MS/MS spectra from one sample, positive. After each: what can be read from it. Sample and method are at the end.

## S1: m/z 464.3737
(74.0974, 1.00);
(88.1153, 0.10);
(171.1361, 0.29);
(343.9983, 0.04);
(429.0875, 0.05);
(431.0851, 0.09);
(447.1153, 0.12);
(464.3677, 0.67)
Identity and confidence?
Best ion formula, uncertain: C28H50NO4+. Class: Steroids and steroid derivatives. Confidence 0.76. RT 2.7 min.
Annotated peaks: m/z 74.0974 C4H12N+ | m/z 171.1361 C10H19O2+ | m/z 464.3677 C28H50NO4+ (precursor)

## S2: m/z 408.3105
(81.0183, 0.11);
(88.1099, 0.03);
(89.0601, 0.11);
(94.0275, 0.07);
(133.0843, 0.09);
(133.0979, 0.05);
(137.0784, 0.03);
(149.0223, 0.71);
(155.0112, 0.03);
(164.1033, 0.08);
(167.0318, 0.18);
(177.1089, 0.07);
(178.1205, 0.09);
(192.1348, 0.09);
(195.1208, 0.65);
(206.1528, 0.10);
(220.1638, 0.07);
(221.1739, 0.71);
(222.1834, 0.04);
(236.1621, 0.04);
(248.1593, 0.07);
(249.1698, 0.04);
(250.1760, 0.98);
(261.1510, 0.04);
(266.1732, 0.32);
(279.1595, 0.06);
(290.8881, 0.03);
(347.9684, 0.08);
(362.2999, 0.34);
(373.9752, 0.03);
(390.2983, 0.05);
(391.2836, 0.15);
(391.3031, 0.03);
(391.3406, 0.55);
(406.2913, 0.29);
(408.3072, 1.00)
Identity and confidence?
Best ion formula, uncertain: C22H43NNaO4+. Confidence 0.52. RT 3.0 min.
Annotated peaks: m/z 81.0183 CH5O4+ | m/z 164.1033 C8H15NNaO+ | m/z 192.1348 C10H19NNaO+ | m/z 206.1528 C13H20NO+ | m/z 221.1739 C11H25O4+ | m/z 248.1593 C13H23NNaO2+ | m/z 250.1760 C13H25NNaO2+ | m/z 266.1732 C13H25NNaO3+ | m/z 362.2999 C21H41NNaO2+ loss of CH2O2 | m/z 390.2983 C22H41NNaO3+ loss of H2O | m/z 391.2836 C22H40NaO4+ loss of NH3 | m/z 408.3072 C22H43NNaO4+ (precursor)

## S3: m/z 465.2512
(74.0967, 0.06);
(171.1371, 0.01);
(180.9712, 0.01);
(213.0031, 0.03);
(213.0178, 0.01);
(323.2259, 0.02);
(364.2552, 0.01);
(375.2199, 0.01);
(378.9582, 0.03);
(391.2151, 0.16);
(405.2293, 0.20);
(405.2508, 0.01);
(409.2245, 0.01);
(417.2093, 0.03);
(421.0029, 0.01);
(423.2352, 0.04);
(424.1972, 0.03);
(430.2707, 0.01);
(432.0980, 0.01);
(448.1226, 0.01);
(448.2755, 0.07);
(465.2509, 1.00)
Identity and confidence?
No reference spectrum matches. Formula: undetermined. Precursor loses C2H4O2 to 405.2293. By mass alone: 74.0967 C4H12N+. RT 3.2 min.

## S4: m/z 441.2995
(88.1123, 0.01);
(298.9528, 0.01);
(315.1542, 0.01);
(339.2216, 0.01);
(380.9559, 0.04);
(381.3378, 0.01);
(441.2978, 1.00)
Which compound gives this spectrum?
Composition C26H42NaO4+; not identified further. This ion alone may not settle the call. RT 4.0 min.

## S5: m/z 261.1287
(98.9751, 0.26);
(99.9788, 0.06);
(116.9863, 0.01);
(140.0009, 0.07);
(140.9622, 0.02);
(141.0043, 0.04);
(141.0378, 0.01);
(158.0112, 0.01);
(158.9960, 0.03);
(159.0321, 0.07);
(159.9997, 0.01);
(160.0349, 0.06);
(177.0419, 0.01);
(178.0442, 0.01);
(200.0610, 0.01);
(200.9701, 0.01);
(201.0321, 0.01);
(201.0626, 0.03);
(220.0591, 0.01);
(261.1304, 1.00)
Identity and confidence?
Reads as calcium adduct ion (CaC10H25N2OS+). Confidence 0.51. RT 4.3 min.

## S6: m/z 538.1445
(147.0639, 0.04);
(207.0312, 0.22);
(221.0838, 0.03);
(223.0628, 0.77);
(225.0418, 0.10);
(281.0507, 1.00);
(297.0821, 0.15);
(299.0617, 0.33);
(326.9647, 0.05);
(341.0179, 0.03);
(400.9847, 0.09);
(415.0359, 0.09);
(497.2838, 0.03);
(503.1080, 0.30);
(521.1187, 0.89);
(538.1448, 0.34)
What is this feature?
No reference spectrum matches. Formula: undetermined. Precursor loses NH3 to 521.1187, H2O + NH3 to 503.1080. RT 4.6 min.

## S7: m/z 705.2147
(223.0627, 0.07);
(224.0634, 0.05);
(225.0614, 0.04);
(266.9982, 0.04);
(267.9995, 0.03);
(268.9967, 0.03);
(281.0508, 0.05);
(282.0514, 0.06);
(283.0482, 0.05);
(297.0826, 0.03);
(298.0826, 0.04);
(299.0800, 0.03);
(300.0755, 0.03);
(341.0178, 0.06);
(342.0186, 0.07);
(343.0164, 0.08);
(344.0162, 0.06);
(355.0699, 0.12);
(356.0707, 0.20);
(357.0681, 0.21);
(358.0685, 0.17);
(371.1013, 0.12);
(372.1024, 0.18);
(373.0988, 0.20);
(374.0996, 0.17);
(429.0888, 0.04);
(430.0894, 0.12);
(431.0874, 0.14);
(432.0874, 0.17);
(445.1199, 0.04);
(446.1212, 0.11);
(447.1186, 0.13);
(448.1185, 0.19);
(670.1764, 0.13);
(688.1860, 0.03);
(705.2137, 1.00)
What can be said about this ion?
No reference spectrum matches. Formula: undetermined. Precursor loses NH3 to 688.1860, H2O + NH3 to 670.1764. RT 4.8 min.

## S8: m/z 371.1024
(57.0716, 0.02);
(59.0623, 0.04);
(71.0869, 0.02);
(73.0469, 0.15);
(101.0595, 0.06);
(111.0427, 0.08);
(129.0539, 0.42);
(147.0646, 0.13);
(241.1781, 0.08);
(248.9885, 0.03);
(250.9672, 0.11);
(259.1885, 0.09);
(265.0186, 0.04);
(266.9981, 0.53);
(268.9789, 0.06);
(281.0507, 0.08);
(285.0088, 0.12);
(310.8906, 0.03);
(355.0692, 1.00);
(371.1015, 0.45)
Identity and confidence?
Likely siloxane background ion. Confidence 0.95. RT 4.8 min.

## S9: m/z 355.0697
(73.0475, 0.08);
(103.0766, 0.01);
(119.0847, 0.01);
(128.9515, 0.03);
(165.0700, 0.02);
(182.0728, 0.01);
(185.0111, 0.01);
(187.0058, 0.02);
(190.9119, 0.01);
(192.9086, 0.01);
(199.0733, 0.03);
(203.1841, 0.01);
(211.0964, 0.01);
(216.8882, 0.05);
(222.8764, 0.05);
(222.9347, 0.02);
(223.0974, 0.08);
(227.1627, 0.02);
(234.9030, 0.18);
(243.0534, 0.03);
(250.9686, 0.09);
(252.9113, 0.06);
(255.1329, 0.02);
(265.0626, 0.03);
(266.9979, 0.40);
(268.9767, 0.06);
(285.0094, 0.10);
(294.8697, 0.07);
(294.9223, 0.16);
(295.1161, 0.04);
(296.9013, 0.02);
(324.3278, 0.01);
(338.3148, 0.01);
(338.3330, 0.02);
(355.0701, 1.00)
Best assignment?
Likely siloxane background ion. Confidence 0.95. RT 5.3 min.

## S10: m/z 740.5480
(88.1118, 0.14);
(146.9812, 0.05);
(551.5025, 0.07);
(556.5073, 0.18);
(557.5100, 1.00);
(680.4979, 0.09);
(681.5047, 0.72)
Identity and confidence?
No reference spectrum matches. Formula candidates: C45H74NO7+ (score 0.20, explains 94%). By mass alone: 88.1118 C5H14N+. RT 5.8 min.

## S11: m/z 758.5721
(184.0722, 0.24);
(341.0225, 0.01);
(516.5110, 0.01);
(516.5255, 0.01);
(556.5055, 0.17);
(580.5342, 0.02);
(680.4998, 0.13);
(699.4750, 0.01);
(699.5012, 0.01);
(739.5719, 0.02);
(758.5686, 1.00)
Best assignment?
C42H81NO8P+; most likely C42H80NO8P as [M+H]+. No structure assigned. Class: Glycerophospholipids. Confidence 0.77. RT 6.5 min.
Annotated peaks: m/z 184.0722 C5H15NO4P+ | m/z 556.5055 C37H66NO2+ | m/z 680.4998 C39H71NO6P+ loss of C3H10O2 | m/z 758.5686 C42H81NO8P+ (precursor)

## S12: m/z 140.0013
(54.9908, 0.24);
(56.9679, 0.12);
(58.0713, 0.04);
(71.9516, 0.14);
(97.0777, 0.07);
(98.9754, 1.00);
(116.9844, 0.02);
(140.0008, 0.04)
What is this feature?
Likely inorganic or metal-containing ion. Confidence 0.80. RT 6.8 min.

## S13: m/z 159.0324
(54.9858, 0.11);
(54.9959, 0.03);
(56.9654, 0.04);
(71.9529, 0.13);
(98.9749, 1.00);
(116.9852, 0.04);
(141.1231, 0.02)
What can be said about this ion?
Likely inorganic or metal-containing ion. Confidence 0.80. RT 6.8 min.

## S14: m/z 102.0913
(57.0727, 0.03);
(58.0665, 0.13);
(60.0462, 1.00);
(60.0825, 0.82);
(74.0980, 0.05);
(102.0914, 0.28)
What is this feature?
Best ion formula, uncertain: C5H12NO+. RT 6.9 min.

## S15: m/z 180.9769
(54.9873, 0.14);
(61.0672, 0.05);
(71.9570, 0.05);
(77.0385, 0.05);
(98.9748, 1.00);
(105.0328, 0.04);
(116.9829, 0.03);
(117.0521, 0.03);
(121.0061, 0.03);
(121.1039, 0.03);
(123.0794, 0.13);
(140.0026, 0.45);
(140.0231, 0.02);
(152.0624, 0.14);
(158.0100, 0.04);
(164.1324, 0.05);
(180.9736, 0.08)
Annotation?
Likely inorganic or metal-containing ion. Confidence 0.80. RT 7.0 min.

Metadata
Sample metadata: run type: standard; material: lipid standards
Title: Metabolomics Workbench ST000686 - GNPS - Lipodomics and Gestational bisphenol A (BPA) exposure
